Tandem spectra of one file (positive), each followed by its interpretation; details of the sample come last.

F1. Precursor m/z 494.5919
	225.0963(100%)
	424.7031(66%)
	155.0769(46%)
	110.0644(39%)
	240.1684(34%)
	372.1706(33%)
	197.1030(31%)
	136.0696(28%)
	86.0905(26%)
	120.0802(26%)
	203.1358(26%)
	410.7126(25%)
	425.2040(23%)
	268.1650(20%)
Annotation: Small ions: 120.0802 C8H10N+. Often a marker: 120.0802 (phenylalanine immonium); isomers are possible. Elutes at 4.0 min.

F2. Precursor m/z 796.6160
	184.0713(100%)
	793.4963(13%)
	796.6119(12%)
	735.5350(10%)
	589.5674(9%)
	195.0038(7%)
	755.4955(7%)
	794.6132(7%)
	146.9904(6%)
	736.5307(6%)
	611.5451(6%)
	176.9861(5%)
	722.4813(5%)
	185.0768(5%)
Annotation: Best ion formula, uncertain: C44H88NNaO7P+. This ion alone may not settle the call. Elutes at 11.5 min.

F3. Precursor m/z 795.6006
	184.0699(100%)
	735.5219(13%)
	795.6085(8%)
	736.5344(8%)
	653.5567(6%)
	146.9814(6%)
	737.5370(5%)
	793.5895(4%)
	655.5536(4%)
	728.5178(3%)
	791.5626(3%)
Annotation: Best ion formula, uncertain: C45H84N2O7P+. This ion alone may not settle the call. Elutes at 10.2 min.

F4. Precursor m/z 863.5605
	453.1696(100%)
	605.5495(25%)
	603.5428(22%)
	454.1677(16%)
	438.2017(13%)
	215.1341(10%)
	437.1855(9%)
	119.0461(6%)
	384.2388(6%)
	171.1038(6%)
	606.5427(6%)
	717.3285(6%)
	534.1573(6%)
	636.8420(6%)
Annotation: Best ion formula, uncertain: C45H84O13P+. This scan alone may not settle the call. Elutes at 6.0 min.

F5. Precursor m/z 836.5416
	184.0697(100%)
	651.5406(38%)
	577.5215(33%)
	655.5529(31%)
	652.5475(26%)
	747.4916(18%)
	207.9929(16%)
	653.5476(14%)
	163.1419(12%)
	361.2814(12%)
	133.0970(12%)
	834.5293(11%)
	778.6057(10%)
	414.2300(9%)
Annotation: Best ion formula, uncertain: C46H79NO10P+. Elutes at 8.1 min.

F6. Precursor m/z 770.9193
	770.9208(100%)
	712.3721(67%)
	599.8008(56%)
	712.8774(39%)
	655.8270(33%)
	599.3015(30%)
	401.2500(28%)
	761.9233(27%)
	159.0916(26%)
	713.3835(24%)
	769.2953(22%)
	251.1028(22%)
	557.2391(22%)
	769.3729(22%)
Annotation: Small ions: 159.0916 C10H11N2+. Often a marker: 159.0916 (tryptophan immonium); isomers are possible. Elutes at 4.2 min.

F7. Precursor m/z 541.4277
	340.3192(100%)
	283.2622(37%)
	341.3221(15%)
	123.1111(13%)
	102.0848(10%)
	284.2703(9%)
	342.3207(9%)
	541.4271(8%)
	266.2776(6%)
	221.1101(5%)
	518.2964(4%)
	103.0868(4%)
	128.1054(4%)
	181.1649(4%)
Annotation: Best ion formula, uncertain: C31H58NO6+. What was isolated is the M+1 isotope of that ion. (p = 0.66). Elutes at 8.2 min.

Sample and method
Source: Homo sapiens
Mass spectrometer: maXis
Preparation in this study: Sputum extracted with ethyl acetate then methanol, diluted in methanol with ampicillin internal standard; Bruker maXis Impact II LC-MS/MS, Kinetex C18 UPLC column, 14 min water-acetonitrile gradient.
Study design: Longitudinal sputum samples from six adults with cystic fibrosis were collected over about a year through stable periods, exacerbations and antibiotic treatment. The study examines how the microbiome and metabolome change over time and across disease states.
Clinical group: cystic fibrosis
Material: sputum
Method: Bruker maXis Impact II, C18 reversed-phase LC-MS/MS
Extract: ethyl acetate and methanol
Study: Longitudinal CF Sputum Samples
MassIVE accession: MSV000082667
